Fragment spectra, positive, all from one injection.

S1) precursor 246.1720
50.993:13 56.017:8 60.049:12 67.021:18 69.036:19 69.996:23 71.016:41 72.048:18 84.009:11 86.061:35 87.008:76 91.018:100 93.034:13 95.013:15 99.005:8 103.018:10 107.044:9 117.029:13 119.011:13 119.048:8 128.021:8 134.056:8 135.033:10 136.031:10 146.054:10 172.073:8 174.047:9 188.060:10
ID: Small ions: 87.008 C3H3O3+, 86.061 C4H8NO+. RT 32 s.

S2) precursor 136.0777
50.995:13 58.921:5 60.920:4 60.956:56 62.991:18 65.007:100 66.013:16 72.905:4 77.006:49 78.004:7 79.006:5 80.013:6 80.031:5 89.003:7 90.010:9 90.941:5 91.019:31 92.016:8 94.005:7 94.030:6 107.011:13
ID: Mass differences fit C2H7N to 91.019, C3H9N to 77.006. RT 33 s.

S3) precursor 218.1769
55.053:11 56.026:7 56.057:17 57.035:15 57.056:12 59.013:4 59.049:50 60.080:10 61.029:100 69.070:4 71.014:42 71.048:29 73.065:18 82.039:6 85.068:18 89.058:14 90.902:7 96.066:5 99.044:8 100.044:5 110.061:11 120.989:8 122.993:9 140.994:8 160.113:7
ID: Small ions: 160.113 C11H14N+, 61.029 C2H5O2+, 59.049 C3H7O+, 57.035 C3H5O+. RT 36 s.

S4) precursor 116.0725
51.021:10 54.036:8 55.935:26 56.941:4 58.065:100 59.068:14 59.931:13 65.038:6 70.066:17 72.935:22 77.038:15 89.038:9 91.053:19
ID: Mass differences fit CH2O2 to 70.066. Small ions: 70.066 C4H8N+, 58.065 C3H8N+. Possible markers: 70.066 (proline immonium). RT 37 s.

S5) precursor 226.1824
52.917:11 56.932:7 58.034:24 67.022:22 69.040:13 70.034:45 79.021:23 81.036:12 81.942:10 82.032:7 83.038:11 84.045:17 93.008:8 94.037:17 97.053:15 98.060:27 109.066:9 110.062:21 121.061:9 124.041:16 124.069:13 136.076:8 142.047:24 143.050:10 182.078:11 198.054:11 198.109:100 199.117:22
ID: Small ions: 109.066 C7H9O+, 84.045 C4H6NO+. Possible markers: 84.045 (glutamate or glutamine fragment). RT 46 s.

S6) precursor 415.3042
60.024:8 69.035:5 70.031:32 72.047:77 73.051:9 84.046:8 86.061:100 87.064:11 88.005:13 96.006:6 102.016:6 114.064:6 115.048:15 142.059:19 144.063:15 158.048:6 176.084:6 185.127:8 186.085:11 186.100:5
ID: Small ions: 86.061 C4H8NO+, 69.035 C4H5O+. RT 48 s.

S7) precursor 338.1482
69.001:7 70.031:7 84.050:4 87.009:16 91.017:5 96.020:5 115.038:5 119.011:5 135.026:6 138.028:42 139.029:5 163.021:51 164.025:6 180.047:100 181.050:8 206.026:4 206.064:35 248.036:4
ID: Small ions: 138.028 C5H4N3O2+, 87.009 C3H3O3+. RT 48 s.

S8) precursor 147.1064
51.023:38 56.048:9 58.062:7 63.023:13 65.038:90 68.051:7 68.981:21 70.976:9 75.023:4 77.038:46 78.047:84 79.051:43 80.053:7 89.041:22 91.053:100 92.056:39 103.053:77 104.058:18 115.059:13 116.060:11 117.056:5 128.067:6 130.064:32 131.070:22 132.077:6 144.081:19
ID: Unknown. RT 51 s.

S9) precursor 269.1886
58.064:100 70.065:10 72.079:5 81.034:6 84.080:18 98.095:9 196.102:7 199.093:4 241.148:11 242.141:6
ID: Small ions: 58.064 C3H8N+. RT 51 s.

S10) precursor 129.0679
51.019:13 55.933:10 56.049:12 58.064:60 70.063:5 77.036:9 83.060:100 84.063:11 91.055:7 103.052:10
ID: Small ions: 91.055 C7H7+. RT 52 s.

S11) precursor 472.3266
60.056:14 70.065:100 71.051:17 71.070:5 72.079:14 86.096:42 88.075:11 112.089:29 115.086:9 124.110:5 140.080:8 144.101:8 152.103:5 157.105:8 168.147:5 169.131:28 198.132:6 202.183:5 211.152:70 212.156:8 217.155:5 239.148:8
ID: Small ions: 115.086 C5H11N2O+, 88.075 C4H10NO+, 86.096 C5H12N+, 72.079 C4H10N+, 71.051 C4H7O+, 70.065 C4H8N+. Possible markers: 86.096 (leucine or isoleucine immonium), 70.065 (proline immonium). RT 52 s.

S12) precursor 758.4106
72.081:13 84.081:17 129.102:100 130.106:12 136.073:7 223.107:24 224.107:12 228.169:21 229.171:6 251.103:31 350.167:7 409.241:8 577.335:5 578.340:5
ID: Small ions: 84.081 C5H10N+, 72.081 C4H10N+. Possible markers: 84.081 (lysine or pipecolate immonium). RT 55 s.

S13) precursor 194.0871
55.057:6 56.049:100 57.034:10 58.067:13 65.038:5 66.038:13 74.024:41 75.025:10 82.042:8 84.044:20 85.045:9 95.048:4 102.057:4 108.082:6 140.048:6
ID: Not annotated. RT 58 s.

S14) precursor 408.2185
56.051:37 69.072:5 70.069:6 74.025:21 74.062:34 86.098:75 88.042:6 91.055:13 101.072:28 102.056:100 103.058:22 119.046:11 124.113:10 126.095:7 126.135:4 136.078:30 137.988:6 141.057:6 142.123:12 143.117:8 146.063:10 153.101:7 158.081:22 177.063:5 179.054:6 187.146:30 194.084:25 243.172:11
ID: Small ions: 124.113 C8H14N+, 102.056 C4H8NO2+, 101.072 C4H9N2O+, 91.055 C7H7+, 74.025 C2H4NO2+. RT 58 s.

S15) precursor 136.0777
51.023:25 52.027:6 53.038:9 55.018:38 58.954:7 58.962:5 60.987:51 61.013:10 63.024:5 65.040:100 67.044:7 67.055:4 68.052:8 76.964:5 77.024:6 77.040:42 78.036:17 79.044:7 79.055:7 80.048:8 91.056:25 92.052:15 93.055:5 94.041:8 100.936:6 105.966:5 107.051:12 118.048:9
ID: Mass differences fit CH3NO to 91.056. Small ions: 79.055 C6H7+, 65.040 C5H5+, 55.018 C3H3O+, 51.023 C4H3+. RT 58 s.

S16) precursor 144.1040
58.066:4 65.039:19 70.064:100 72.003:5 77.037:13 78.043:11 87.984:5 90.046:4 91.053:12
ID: No annotation. RT 60 s.

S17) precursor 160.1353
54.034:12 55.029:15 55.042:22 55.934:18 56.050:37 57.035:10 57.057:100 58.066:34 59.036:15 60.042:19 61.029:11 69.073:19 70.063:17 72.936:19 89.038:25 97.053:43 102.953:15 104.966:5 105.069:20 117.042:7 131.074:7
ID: Mass differences fit C3H9NO2 to 69.073. Small ions: 61.029 C2H5O2+, 58.066 C3H8N+, 57.035 C3H5O+, 56.050 C3H6N+. RT 71 s.

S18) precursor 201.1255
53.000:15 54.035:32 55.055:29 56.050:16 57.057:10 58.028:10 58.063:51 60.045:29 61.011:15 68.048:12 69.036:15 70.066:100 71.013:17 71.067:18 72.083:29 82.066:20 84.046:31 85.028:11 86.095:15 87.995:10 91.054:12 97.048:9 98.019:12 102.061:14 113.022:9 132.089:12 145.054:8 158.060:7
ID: Mass differences fit C5H7NO3 to 72.083. Small ions: 91.054 C7H7+, 84.046 C4H6NO+, 82.066 C5H8N+, 70.066 C4H8N+, 60.045 C2H6NO+, 56.050 C3H6N+, 55.055 C4H7+, 54.035 C3H4N+. Possible markers: 84.046 (glutamate or glutamine fragment), 70.066 (proline immonium). RT 71 s.

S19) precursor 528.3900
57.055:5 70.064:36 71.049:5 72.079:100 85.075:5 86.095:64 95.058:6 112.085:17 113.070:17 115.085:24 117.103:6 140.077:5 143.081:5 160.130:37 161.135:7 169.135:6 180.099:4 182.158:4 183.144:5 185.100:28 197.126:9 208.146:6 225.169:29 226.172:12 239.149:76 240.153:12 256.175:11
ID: Small ions: 169.135 C9H17N2O+, 117.103 C5H13N2O+, 86.095 C5H12N+, 70.064 C4H8N+. Possible markers: 86.095 (leucine or isoleucine immonium), 70.064 (proline immonium). RT 87 s.

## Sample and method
Source given for the study: Marine sponges, algae and tunicates
Study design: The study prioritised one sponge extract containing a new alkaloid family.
Extract: n-BuOH partition of EtOH extract
Method: UPLC-QTOF MS/MS, Agilent 6545
Material: marine sponge n-BuOH extract
Project: Marine Specimens Lab
